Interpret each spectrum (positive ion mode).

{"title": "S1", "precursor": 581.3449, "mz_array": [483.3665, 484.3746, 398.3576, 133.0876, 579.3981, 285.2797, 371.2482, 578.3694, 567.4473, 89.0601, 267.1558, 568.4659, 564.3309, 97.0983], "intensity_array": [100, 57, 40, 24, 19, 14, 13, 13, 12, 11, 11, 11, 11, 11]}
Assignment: Tentatively the lipid PA 25:1;O2 (C28H53O10P, [M+H]+). Retention time: 6.9 min.
Assigned peaks: 483.3665: C28H51O6+ (loss of H3PO4); 285.2797: C18H37O2+; 89.0601: C4H9O2+

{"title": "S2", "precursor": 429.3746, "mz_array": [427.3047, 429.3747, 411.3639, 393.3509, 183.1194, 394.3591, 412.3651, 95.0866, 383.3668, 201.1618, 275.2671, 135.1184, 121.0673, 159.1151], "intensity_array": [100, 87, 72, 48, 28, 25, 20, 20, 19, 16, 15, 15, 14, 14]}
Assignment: Ion formula probably C29H49O2+. Retention time: 6.9 min.

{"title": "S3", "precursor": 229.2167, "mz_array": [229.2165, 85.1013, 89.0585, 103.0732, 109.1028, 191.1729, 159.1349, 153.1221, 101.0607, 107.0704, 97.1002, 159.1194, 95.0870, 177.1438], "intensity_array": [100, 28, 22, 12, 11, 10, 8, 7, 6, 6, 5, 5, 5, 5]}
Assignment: Ion C14H29O2+, likely [M+H]+ of C14H28O2; structure open. Retention time: 6.9 min.

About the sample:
Organism: Homo sapiens
MS platform: maXis
Material: feces
Study: Danone fermentation study
